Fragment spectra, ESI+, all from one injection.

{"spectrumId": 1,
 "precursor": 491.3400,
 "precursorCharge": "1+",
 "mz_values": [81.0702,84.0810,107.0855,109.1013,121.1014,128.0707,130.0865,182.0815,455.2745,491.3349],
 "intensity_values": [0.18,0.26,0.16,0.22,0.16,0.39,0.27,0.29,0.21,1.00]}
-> Fragments with one fitting formula: 121.1014 C9H13+, 109.1013 C8H13+, 107.0855 C8H11+, 84.0810 C5H10N+, 81.0702 C6H9+. It comes off at 236 s.

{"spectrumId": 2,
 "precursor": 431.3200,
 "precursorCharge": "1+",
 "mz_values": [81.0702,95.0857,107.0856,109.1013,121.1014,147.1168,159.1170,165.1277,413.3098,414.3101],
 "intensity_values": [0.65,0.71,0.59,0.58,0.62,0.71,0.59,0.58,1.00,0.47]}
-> Ranked ion formulas (unconfirmed): C24H47O4S+ 0.27. Losses from the precursor: H2O to 413.3098. Fragments with one fitting formula: 159.1170 C12H15+, 147.1168 C11H15+, 121.1014 C9H13+, 109.1013 C8H13+, 107.0856 C8H11+, 95.0857 C7H11+, 81.0702 C6H9+. It comes off at 237 s.

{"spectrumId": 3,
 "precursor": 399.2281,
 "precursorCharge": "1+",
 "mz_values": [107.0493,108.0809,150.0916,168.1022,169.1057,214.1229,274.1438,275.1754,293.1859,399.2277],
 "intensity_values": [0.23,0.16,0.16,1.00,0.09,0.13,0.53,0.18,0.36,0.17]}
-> Likely formula C23H30N2O4 ([M+H]+, ion C23H31N2O4+). It comes off at 238 s.
Fragment ions: m/z 399.2277 C23H31N2O4+ (precursor); m/z 293.1859 C16H25N2O3+; m/z 275.1754 C16H23N2O2+; m/z 274.1438 C16H20NO3+; m/z 214.1229 C14H16NO+; m/z 168.1022 C9H14NO2+; m/z 150.0916 C9H12NO+; m/z 108.0809 C7H10N+; m/z 107.0493 C7H7O+

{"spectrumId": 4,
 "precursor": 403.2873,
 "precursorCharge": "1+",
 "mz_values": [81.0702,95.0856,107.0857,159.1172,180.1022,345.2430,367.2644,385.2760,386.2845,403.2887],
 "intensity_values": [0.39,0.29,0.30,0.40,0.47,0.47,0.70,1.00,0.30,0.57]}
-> Losses from the precursor: H2O to 385.2760. Fragments with one fitting formula: 159.1172 C12H15+, 107.0857 C8H11+, 95.0856 C7H11+, 81.0702 C6H9+. It comes off at 239 s.

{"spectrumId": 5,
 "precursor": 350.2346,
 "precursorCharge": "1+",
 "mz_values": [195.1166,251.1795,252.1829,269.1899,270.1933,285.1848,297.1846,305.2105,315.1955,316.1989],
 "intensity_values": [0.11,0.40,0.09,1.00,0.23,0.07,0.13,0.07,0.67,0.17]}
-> Tentatively CC(C)(O)c1ccc2c(c1)C(O)CC1C(C)(C(=O)O)CCCC21C or a related isomer (C20H28O4, [M+NH4]+). It comes off at 239 s.
Fragment ions: m/z 315.1955 C20H27O3+ (loss of H2O + NH3); m/z 305.2105 C19H29O3+ (loss of CH3NO); m/z 297.1846 C20H25O2+ (loss of 2 H2O + NH3); m/z 285.1848 C19H25O2+ (loss of CH7NO2); m/z 269.1899 C19H25O+ (loss of CH7NO3); m/z 251.1795 C19H23+ (loss of CH9NO4)
Ranked candidates for C20H28O4 [M+NH4]+: 0.28 CC(C)(O)c1ccc2c(c1)C(O)CC1C(C)(C(=O)O)CCCC21C; 0.12 CC(CO)c1ccc2c(c1)C(O)CC1C(C)(C(=O)O)CCCC21C; 0.05 1beta,7beta-Dihydroxydehydroabietic acid, CC(C)c1ccc2c(c1)C(O)CC1C(C)(C(=O)O)CCC(O)C21C; 0.03 CC(C)(O)c1ccc2c(c1)CCC1C(C)(C(=O)O)CCC(O)C21C; 0.03 CC(O)(CO)c1ccc2c(c1)CCC1C(C)(C(=O)O)CCCC21C; 0.49 none of these

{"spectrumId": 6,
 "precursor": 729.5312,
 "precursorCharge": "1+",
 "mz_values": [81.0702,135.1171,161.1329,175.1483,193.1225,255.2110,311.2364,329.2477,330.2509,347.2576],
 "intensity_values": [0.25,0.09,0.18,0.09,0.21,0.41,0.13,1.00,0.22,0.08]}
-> Best ion formula, uncertain: C44H73O8+. Class: Steroids and steroid derivatives. It comes off at 239 s.
Fragment ions: m/z 347.2576 C22H35O3+; m/z 329.2477 C22H33O2+; m/z 311.2364 C22H31O+; m/z 255.2110 C19H27+; m/z 193.1225 C12H17O2+; m/z 175.1483 C13H19+; m/z 161.1329 C12H17+; m/z 135.1171 C10H15+; m/z 81.0702 C6H9+
Ranked candidates for C22H36O4 [2M+H]+: 0.05 Bis-nor-chenodeoxycholic-acid, CC(C(=O)O)C1CCC2C3C(O)CC4CC(O)CCC4(C)C3CCC12C; 0.05 Dinorhyodeoxycholic acid, CC(C(=O)O)C1CCC2C3CC(O)C4CC(O)CCC4(C)C3CCC12C; 0.90 none of these

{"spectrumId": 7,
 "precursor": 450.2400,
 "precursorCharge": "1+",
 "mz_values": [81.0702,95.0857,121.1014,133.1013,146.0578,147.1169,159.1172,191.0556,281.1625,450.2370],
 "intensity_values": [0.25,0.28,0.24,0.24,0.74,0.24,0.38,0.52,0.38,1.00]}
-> Fragments with one fitting formula: 159.1172 C12H15+, 147.1169 C11H15+, 133.1013 C10H13+, 121.1014 C9H13+, 95.0857 C7H11+, 81.0702 C6H9+. It comes off at 239 s.

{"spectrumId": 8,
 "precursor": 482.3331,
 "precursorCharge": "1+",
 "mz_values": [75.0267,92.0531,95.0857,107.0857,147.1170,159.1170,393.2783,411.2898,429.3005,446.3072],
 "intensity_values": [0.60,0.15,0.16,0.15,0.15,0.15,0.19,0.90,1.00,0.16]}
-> Likely formula C27H47NO4S ([M+H]+, ion C27H48NO4S+). Class: Steroids and steroid derivatives. This scan alone may not settle the call. It comes off at 240 s.
Fragment ions: m/z 446.3072 C27H44NO2S+ (loss of 2 H2O); m/z 159.1170 C12H15+; m/z 147.1170 C11H15+; m/z 107.0857 C8H11+; m/z 95.0857 C7H11+; m/z 92.0531 C3H10NS+; m/z 75.0267 C3H7S+
Ranked candidates for C27H47NO4S [M+H]+: 0.40 CSCCNC(=O)CCC(C)C1CCC2C3C(O)CC4CC(O)CCC4(C)C3CC(O)C12C; 0.12 CSCCNC(=O)CCC(C)C1CCC2C3C(O)C(O)C4CC(O)CCC4(C)C3CCC12C; 0.48 none of these

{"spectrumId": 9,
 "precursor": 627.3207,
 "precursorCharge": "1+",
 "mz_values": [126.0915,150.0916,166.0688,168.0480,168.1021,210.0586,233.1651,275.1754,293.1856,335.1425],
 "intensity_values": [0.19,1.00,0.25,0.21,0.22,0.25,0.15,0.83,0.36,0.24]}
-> Best ion formula, uncertain: C33H47N4O6S+. It comes off at 240 s.
Fragment ions: m/z 293.1856 C16H25N2O3+; m/z 275.1754 C16H23N2O2+; m/z 233.1651 C14H21N2O+; m/z 210.0586 C10H12NO2S+; m/z 168.1021 C9H14NO2+; m/z 168.0480 C8H10NOS+; m/z 166.0688 C9H12NS+; m/z 150.0916 C9H12NO+; m/z 126.0915 C7H12NO+

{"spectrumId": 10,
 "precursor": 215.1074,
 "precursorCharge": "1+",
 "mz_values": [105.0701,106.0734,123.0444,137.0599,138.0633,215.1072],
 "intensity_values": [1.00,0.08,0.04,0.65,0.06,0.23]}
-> Tentatively Dihydropinosylvin, Oc1cc(O)cc(CCc2ccccc2)c1 or a related isomer (C14H14O2, [M+H]+). Class: Stilbenes. It comes off at 241 s.
Fragment ions: m/z 215.1072 C14H15O2+ (precursor); m/z 137.0599 C8H9O2+ (loss of C6H6); m/z 123.0444 C7H7O2+ (loss of C7H8); m/z 105.0701 C8H9+
Ranked candidates for C14H14O2 [M+H]+: 0.30 Phenylethyl resorcinol, CC(c1ccccc1)c1ccc(O)cc1O; 0.15 Dihydropinosylvin, Oc1cc(O)cc(CCc2ccccc2)c1; 0.05 2-(1-phenylethyl)benzene-1,3-diol, CC(c1ccccc1)c1c(O)cccc1O; 0.50 none of these

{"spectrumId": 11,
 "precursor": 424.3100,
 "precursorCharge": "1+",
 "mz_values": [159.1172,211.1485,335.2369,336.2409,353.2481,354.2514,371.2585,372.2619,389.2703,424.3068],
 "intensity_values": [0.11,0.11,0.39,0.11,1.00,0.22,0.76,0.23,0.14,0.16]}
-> Fragments with one fitting formula: 159.1172 C12H15+. It comes off at 241 s.

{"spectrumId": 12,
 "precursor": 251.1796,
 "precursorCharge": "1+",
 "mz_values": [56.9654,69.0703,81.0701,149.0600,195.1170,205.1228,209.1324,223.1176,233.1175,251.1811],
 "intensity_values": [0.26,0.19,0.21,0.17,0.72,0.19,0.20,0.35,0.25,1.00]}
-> Ion formula C19H23+; adduct and structure open. This scan alone may not settle the call. It comes off at 241 s.
Fragment ions: m/z 251.1811 C19H23+ (precursor); m/z 209.1324 C16H17+ (loss of C3H6); m/z 195.1170 C15H15+ (loss of C4H8); m/z 81.0701 C6H9+; m/z 69.0703 C5H9+

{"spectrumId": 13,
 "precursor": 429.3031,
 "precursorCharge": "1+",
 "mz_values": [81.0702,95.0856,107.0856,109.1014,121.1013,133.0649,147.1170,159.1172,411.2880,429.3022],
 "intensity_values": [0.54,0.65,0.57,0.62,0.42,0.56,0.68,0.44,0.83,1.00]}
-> Ion formula C27H41O4+; adduct and structure open. This scan alone may not settle the call. It comes off at 242 s.
Fragment ions: m/z 429.3022 C27H41O4+ (precursor); m/z 411.2880 C27H39O3+ (loss of H2O); m/z 159.1172 C12H15+; m/z 147.1170 C11H15+; m/z 133.0649 C9H9O+; m/z 121.1013 C9H13+; m/z 109.1014 C8H13+; m/z 107.0856 C8H11+; m/z 95.0856 C7H11+; m/z 81.0702 C6H9+

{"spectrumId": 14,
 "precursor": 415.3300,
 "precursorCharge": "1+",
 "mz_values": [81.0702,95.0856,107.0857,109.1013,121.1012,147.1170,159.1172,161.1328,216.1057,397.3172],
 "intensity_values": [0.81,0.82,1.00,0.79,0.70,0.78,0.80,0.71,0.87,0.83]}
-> Fragments with one fitting formula: 161.1328 C12H17+, 159.1172 C12H15+, 147.1170 C11H15+, 121.1012 C9H13+, 109.1013 C8H13+, 107.0857 C8H11+, 95.0856 C7H11+, 81.0702 C6H9+. It comes off at 242 s.

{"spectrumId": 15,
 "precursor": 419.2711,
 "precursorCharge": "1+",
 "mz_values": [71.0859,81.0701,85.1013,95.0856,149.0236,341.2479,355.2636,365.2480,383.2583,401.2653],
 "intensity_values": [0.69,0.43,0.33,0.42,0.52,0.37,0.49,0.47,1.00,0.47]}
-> Ranked ion formulas (unconfirmed): C25H40O3P+ 0.17. Fragments with one fitting formula: 95.0856 C7H11+, 85.1013 C6H13+, 81.0701 C6H9+, 71.0859 C5H11+. It comes off at 243 s.

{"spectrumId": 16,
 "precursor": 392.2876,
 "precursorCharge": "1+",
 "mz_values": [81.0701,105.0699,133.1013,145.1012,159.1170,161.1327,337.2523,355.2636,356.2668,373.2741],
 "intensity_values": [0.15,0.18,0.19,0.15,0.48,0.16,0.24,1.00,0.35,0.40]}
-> Likely formula C24H38O4 ([M+H]+, ion C24H39O4+). Class: Steroids and steroid derivatives. What was isolated is the M+1 isotope of that ion. It comes off at 244 s.

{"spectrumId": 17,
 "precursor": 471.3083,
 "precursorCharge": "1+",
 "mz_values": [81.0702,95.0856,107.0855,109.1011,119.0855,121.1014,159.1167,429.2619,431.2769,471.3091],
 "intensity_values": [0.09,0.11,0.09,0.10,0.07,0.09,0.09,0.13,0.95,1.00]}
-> Best ion formula, uncertain: C27H44NaO5+. It comes off at 245 s.
Fragment ions: m/z 471.3091 C27H44NaO5+ (precursor); m/z 429.2619 C24H38NaO5+ (loss of C3H6); m/z 159.1167 C12H15+; m/z 121.1014 C9H13+; m/z 119.0855 C9H11+; m/z 109.1011 C8H13+; m/z 107.0855 C8H11+; m/z 95.0856 C7H11+; m/z 81.0702 C6H9+
Ranked candidates for C27H44O5 [M+Na]+: 0.10 C=CCC1C(O)C2C(CC(O)C3(C)C(C(C)CCC(=O)O)CCC23)C2(C)CCC(O)CC12; 0.03 C=CCOC(=O)CCC(C)C1CCC2C3C(O)CC4CC(O)CCC4(C)C3CC(O)C12C; 0.87 none of these

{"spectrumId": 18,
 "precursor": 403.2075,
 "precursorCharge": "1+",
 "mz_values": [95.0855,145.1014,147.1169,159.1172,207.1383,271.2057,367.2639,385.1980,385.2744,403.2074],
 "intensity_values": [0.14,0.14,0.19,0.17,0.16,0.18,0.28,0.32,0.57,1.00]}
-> Best ion formula, uncertain: C21H32NaO6+. This ion alone may not settle the call. It comes off at 246 s.
Fragment ions: m/z 403.2074 C21H32NaO6+ (precursor); m/z 385.1980 C21H30NaO5+ (loss of H2O); m/z 271.2057 C19H27O+; m/z 207.1383 C13H19O2+; m/z 159.1172 C12H15+; m/z 147.1169 C11H15+; m/z 145.1014 C11H13+; m/z 95.0855 C7H11+

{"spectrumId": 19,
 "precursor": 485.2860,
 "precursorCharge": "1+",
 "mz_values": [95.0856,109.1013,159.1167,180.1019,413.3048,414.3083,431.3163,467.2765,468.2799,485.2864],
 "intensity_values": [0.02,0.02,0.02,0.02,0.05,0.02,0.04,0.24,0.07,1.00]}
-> Likely formula C27H42O6 ([M+Na]+, ion C27H42NaO6+). This scan alone may not settle the call. It comes off at 247 s.
Fragment ions: m/z 485.2864 C27H42NaO6+ (precursor); m/z 467.2765 C27H40NaO5+ (loss of H2O); m/z 159.1167 C12H15+; m/z 109.1013 C8H13+; m/z 95.0856 C7H11+

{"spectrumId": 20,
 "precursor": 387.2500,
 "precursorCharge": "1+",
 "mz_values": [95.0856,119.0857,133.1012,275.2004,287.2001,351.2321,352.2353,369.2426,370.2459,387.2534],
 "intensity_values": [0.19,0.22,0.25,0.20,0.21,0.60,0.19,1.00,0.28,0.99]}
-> Likely formula C24H34O4 ([M+H]+, ion C24H35O4+). Class: Steroids and steroid derivatives. It comes off at 247 s.
Fragment ions: m/z 387.2534 C24H35O4+ (precursor); m/z 369.2426 C24H33O3+ (loss of H2O); m/z 351.2321 C24H31O2+ (loss of 2 H2O); m/z 287.2001 C19H27O2+; m/z 275.2004 C18H27O2+; m/z 133.1012 C10H13+; m/z 119.0857 C9H11+; m/z 95.0856 C7H11+

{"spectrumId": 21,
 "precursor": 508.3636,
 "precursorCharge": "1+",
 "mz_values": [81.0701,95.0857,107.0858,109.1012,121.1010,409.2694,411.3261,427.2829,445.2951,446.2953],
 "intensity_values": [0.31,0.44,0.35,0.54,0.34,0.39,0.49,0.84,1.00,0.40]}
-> Best ion formula, uncertain: C29H50NO6+. It comes off at 248 s.
Fragment ions: m/z 445.2951 C27H41O5+ (loss of C2H9NO); m/z 427.2829 C27H39O4+ (loss of C2H11NO2); m/z 411.3261 C28H43O2+ (loss of CH7NO4); m/z 121.1010 C9H13+; m/z 109.1012 C8H13+; m/z 107.0858 C8H11+; m/z 95.0857 C7H11+; m/z 81.0701 C6H9+

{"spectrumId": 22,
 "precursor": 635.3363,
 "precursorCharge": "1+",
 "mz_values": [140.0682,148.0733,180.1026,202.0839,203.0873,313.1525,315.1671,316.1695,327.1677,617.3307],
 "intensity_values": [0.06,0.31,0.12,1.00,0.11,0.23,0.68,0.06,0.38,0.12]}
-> Best ion formula, uncertain: C33H48N4NaO7+. It comes off at 248 s.
Fragment ions: m/z 617.3307 C33H46N4NaO6+ (loss of H2O); m/z 202.0839 C10H13NNaO2+; m/z 180.1026 C10H14NO2+; m/z 148.0733 C7H11NNaO+; m/z 140.0682 C5H11NNaO2+

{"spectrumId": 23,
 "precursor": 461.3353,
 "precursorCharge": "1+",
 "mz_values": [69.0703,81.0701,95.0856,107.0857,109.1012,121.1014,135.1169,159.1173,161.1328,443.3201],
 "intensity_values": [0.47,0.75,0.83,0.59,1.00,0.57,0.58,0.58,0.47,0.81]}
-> Fragments with one fitting formula: 161.1328 C12H17+, 159.1173 C12H15+, 135.1169 C10H15+, 121.1014 C9H13+, 109.1012 C8H13+, 107.0857 C8H11+, 95.0856 C7H11+, 81.0701 C6H9+, 69.0703 C5H9+. It comes off at 249 s.

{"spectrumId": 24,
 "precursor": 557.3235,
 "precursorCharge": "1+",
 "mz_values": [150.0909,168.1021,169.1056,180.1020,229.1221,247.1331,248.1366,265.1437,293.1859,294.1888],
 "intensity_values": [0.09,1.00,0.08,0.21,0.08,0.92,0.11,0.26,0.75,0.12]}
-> Ranked ion formulas (unconfirmed): C31H45N2O7+ 0.09. It comes off at 250 s.

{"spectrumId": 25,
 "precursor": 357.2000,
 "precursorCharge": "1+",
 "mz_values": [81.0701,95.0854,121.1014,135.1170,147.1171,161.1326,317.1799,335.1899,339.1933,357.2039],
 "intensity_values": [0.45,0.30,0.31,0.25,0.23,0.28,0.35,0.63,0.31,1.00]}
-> Fragments with one fitting formula: 161.1326 C12H17+, 147.1171 C11H15+, 135.1170 C10H15+, 121.1014 C9H13+, 95.0854 C7H11+, 81.0701 C6H9+. It comes off at 250 s.

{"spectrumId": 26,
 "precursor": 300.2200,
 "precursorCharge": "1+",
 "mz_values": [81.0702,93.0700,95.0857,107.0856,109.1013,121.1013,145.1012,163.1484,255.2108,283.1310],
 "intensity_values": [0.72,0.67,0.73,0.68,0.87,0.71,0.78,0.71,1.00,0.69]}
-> Fragments with one fitting formula: 163.1484 C12H19+, 121.1013 C9H13+, 109.1013 C8H13+, 107.0856 C8H11+, 95.0857 C7H11+, 93.0700 C7H9+, 81.0702 C6H9+. It comes off at 251 s.

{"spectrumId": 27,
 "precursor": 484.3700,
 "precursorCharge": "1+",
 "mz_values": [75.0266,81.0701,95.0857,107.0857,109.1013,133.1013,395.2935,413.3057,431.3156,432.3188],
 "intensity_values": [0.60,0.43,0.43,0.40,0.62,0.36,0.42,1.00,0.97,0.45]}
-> Fragments with one fitting formula: 133.1013 C10H13+, 109.1013 C8H13+, 107.0857 C8H11+, 95.0857 C7H11+, 81.0701 C6H9+. It comes off at 252 s.

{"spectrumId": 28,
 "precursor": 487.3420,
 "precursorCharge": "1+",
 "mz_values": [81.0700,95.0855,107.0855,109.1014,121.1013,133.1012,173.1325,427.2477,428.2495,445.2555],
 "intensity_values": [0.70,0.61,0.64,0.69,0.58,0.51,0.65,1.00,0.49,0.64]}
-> Ion formula C30H47O5+; adduct and structure open. This scan alone may not settle the call. It comes off at 252 s.
Fragment ions: m/z 173.1325 C13H17+; m/z 133.1012 C10H13+; m/z 121.1013 C9H13+; m/z 109.1014 C8H13+; m/z 107.0855 C8H11+; m/z 95.0855 C7H11+; m/z 81.0700 C6H9+

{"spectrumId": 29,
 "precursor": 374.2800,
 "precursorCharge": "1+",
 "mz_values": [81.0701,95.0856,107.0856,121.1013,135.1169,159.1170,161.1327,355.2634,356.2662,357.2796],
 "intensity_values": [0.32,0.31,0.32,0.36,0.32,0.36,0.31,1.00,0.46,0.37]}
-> Fragments with one fitting formula: 161.1327 C12H17+, 159.1170 C12H15+, 135.1169 C10H15+, 121.1013 C9H13+, 107.0856 C8H11+, 95.0856 C7H11+, 81.0701 C6H9+. It comes off at 252 s.

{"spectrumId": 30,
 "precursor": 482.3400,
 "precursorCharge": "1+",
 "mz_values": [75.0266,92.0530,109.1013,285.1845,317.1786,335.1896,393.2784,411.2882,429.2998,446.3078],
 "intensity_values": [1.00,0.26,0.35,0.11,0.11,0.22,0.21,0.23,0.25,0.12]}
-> Fragments with one fitting formula: 109.1013 C8H13+. It comes off at 253 s.

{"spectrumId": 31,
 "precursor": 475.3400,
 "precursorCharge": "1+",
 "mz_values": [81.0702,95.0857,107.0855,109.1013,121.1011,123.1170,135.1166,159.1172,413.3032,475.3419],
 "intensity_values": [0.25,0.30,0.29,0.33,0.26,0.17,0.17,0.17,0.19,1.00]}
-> Likely formula C29H46O5 ([M+H]+, ion C29H47O5+). This scan alone may not settle the call. It comes off at 253 s.
Fragment ions: m/z 475.3419 C29H47O5+ (precursor); m/z 413.3032 C27H41O3+ (loss of C2H6O2); m/z 159.1172 C12H15+; m/z 135.1166 C10H15+; m/z 123.1170 C9H15+; m/z 121.1011 C9H13+; m/z 109.1013 C8H13+; m/z 107.0855 C8H11+; m/z 95.0857 C7H11+; m/z 81.0702 C6H9+
Ranked candidates for C29H46O5 [M+H]+: 0.15 16-Desacetylfusidic acid, CC(C)=CCCC(C(=O)O)=C1C(O)CC2(C)C1CC(O)C1C3(C)CCC(O)C(C)C3CCC12C; 0.85 none of these

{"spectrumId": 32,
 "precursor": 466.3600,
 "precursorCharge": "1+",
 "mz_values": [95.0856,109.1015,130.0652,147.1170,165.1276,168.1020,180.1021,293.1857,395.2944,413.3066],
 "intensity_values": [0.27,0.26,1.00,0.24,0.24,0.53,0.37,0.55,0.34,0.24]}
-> Fragments with one fitting formula: 147.1170 C11H15+, 130.0652 C9H8N+, 109.1015 C8H13+, 95.0856 C7H11+. It comes off at 253 s.

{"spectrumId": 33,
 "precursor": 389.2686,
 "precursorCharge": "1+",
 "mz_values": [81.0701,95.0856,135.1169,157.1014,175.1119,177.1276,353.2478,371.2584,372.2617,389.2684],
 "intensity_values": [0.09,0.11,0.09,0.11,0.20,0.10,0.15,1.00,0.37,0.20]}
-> Likely formula C24H36O4 ([M+H]+, ion C24H37O4+). Class: Steroids and steroid derivatives. It comes off at 253 s.
Fragment ions: m/z 389.2684 C24H37O4+ (precursor); m/z 371.2584 C24H35O3+ (loss of H2O); m/z 353.2478 C24H33O2+ (loss of 2 H2O); m/z 177.1276 C12H17O+; m/z 175.1119 C12H15O+; m/z 157.1014 C12H13+; m/z 135.1169 C10H15+; m/z 95.0856 C7H11+; m/z 81.0701 C6H9+
Ranked candidates for C24H36O4 [M+H]+: 0.08 3beta-Hydroxy-11-oxo-5beta-chol-8-en-24-oic Acid, CC(CCC(=O)O)C1CCC2C3=C(C(=O)CC21C)C1(C)CCC(O)CC1CC3; 0.07 CC(CCC(=O)O)C1CCC2C3=CC(=O)C4CC(O)CCC4(C)C3CCC21C (in silico); 0.04 CC(CCC(=O)O)C1CCC2C3C(=O)CC4CCCCC4(C)C3C(=O)CC12C; 0.81 none of these

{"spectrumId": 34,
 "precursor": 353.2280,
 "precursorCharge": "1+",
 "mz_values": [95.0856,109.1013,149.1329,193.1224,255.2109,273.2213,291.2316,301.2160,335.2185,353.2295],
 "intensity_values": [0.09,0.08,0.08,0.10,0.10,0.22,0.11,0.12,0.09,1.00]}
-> Losses from the precursor: H2O to 335.2185. Fragments with one fitting formula: 149.1329 C11H17+, 109.1013 C8H13+, 95.0856 C7H11+. It comes off at 254 s.

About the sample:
Source: Rattus norvegicus
Instrument: Q Exactive
Preparation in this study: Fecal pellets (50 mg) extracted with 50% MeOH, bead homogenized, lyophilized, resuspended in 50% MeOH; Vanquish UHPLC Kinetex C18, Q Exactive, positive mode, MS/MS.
Material: feces
Title: ONR RatStudy
